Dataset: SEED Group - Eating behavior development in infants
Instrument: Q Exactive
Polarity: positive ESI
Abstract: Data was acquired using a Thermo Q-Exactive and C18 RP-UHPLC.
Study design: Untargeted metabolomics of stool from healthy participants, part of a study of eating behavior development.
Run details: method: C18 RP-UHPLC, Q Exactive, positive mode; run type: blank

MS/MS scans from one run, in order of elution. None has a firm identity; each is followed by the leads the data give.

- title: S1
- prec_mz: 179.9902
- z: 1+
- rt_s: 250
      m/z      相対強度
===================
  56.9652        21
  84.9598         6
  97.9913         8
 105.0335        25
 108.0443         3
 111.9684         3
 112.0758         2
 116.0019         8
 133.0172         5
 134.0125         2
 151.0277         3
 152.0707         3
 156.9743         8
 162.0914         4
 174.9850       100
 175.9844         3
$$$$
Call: Reads as calcium adduct ion (CaC5H6N3S+). (p = 0.62)

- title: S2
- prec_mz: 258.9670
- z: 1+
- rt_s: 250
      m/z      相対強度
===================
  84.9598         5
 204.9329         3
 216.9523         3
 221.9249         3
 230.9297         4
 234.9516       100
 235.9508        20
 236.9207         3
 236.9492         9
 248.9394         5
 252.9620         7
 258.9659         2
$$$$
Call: Reads as inorganic or metal-containing ion. (p = 0.80)

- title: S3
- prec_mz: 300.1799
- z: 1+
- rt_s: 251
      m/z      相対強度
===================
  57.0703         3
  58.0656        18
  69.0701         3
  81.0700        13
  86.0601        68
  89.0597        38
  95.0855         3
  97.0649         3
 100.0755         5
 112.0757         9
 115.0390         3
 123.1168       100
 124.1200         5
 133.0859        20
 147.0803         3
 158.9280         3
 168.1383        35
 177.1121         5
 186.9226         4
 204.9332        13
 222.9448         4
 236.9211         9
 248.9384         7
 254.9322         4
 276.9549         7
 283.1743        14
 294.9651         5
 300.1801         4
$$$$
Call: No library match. Tentative formulas, best first: C15H26NO5+ (66% of fragment height). Neutral losses: C5H8O4 to 168.1383. Fragments with one fitting formula: 168.1383 C10H18NO+, 133.0859 C6H13O3+, 123.1168 C9H15+, 112.0757 C6H10NO+, 89.0597 C4H9O2+, 86.0601 C4H8NO+, 81.0700 C6H9+, 58.0656 C3H8N+.

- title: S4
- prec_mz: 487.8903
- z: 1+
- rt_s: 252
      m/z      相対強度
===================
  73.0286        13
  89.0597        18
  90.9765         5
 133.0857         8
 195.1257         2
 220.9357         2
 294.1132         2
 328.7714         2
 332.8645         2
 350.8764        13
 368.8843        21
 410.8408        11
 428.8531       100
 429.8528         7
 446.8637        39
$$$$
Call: Reads as inorganic or metal-containing ion. (p = 0.80)

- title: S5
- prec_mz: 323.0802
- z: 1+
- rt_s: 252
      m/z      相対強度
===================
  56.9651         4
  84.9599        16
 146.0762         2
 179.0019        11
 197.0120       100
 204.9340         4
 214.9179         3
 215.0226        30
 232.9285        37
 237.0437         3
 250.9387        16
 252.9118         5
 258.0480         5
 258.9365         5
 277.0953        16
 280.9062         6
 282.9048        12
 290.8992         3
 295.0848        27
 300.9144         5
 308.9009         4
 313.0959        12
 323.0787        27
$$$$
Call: Reads as metal adduct ion. This scan alone may not settle the call. (p = 0.69)

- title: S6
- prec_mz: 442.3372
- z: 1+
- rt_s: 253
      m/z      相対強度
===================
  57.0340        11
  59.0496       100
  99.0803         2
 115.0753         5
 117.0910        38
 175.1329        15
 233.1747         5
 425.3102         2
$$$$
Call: [M+NH4]+ of C21H44O8, probably PPG (7), CC(O)COC(C)COC(C)COC(C)COC(C)COC(C)COC(C)CO. Likely class: Organooxygen compounds. (p = 0.86).
Possible structures for C21H44O8 [M+NH4]+ (probability): PPG (7), CC(O)COC(C)COC(C)COC(C)COC(C)COC(C)COC(C)CO: 86% | CC(O)COCC(C)OCC(C)OCC(C)OCC(C)OCC(C)OCC(C)O: 3% | none of these: 11%

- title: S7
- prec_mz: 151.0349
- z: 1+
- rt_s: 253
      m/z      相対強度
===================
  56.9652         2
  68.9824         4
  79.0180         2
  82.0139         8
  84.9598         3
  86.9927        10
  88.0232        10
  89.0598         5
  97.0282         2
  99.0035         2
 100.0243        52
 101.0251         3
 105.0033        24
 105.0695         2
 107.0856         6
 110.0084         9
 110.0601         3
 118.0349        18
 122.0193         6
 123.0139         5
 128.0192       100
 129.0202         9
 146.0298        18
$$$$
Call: Reads as magnesium adduct ion (MgC5H7N2O2+). This scan alone may not settle the call. (p = 0.76)

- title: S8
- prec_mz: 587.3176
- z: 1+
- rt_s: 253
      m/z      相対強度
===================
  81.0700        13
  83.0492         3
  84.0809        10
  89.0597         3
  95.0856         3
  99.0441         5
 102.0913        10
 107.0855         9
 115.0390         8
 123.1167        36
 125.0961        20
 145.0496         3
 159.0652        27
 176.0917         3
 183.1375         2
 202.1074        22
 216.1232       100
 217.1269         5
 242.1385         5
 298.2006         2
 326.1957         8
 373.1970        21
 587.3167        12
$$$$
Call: Best ion formula, uncertain: C31H48NaO9+. Another ion of the same compound would help confirm this.

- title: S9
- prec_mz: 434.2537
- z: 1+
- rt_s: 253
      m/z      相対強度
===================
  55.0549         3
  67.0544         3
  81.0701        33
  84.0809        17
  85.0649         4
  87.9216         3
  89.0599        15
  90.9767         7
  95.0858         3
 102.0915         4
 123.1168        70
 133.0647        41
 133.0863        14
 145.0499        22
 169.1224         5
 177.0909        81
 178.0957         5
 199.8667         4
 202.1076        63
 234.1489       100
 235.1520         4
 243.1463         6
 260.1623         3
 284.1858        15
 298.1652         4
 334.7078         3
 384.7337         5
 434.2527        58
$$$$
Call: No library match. Tentative formulas, best first: C24H36NO6+ (90% of fragment height). Fragments with one fitting formula: 169.1224 C10H17O2+, 145.0499 C6H9O4+, 133.0863 C6H13O3+, 123.1168 C9H15+, 89.0599 C4H9O2+, 84.0809 C5H10N+, 81.0701 C6H9+.

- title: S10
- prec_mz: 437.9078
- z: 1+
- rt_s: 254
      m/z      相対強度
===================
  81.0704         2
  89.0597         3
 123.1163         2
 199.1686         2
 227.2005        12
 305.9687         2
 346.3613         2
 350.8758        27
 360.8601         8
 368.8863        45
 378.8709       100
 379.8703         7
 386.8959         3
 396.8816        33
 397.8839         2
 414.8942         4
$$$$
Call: Reads as inorganic or metal-containing ion. (p = 0.80)

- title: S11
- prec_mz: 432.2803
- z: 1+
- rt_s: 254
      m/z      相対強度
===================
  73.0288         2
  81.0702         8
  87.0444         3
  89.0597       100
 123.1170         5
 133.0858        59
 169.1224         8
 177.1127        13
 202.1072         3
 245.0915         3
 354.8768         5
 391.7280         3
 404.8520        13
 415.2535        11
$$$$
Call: [M+NH4]+ of C18H38O10, probably Nonaethylene glycol, OCCOCCOCCOCCOCCOCCOCCOCCOCCO. Likely class: Organooxygen compounds. (p = 0.85).
Possible structures for C18H38O10 [M+NH4]+ (probability): Nonaethylene glycol, OCCOCCOCCOCCOCCOCCOCCOCCOCCO: 85% | none of these: 15%

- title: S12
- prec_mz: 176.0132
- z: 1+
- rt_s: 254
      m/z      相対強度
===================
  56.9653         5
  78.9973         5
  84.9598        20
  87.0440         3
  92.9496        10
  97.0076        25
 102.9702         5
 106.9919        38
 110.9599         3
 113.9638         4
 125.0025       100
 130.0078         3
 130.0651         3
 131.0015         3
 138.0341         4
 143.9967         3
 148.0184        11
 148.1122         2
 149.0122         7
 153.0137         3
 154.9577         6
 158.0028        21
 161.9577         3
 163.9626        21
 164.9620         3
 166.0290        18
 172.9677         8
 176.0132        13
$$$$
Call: Reads as calcium adduct ion (CaC6H6N3O+). (p = 0.83)

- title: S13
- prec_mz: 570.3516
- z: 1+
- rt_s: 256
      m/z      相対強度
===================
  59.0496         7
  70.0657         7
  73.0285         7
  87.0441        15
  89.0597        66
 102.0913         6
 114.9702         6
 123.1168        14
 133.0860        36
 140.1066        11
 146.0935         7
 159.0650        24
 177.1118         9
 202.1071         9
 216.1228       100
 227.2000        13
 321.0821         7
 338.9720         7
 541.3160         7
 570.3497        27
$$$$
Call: Best ion formula, uncertain: C30H49N3NaO6+. Another ion of the same compound would help confirm this. (p = 0.82)

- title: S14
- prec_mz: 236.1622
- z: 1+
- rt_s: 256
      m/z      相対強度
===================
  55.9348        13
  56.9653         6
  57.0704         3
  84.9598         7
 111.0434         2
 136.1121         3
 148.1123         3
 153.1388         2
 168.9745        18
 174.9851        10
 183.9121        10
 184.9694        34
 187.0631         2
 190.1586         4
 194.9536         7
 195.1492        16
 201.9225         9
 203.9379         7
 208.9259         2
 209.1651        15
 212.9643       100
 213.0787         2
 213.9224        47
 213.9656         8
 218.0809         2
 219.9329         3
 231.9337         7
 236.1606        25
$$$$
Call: The ion is C12H23NNaO2+. Another ion of the same compound would help confirm this. Much of the strong signal is not assigned to this ion.

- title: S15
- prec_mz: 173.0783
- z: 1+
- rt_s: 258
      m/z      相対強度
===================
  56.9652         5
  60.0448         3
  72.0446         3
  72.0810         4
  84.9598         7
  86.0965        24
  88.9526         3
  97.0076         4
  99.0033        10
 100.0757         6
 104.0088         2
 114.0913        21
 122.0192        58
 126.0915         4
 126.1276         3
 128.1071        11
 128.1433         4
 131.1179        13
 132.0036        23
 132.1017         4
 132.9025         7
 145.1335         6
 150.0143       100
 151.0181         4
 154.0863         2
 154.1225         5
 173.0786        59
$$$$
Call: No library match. Formula: undetermined. Fragments with one fitting formula: 100.0757 C5H10NO+.

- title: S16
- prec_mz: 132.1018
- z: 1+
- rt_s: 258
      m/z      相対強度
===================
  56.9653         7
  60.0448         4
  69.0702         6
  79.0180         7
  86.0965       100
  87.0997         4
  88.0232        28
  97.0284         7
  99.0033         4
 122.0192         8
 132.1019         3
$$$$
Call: Tentatively Leucine, CC(C)CC(N)C(=O)O or a related isomer (C6H13NO2, [M+H]+). Likely class: Carboxylic acids and derivatives. (p = 0.50).
Possible structures for C6H13NO2 [M+H]+ (probability): Leucine, CC(C)CC(N)C(=O)O: 50% | Isoleucine, CCC(C)C(N)C(=O)O: 8% | Norleucine, CCCCC(N)C(=O)O: 3% | none of these: 39%

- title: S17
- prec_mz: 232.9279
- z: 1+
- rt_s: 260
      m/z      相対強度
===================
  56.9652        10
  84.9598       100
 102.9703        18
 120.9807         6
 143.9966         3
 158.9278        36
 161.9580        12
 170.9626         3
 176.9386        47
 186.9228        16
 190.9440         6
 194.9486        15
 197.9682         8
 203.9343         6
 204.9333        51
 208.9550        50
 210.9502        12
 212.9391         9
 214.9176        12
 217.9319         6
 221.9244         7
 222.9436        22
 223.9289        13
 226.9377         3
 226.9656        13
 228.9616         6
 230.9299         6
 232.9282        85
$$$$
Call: Reads as inorganic or metal-containing ion. (p = 0.80)

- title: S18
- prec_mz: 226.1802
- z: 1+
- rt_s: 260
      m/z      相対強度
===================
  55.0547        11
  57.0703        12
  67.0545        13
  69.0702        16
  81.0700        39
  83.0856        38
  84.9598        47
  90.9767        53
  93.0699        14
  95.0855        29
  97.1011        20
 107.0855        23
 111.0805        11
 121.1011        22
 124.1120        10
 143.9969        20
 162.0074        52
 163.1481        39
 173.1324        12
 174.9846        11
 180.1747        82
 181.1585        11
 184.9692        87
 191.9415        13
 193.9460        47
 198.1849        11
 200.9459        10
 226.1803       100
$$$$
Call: The ion is C13H24NO2+. This scan alone may not settle the call. (p = 0.98)

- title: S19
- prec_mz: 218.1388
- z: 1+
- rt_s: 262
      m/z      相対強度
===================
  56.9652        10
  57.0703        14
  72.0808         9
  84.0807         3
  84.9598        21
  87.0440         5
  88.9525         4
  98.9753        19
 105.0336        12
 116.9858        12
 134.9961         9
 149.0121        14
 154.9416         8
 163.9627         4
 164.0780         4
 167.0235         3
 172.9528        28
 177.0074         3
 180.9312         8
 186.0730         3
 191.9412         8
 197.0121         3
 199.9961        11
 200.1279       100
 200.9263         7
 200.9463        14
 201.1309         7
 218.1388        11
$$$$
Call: Best ion formula, uncertain: C10H20NO4+.
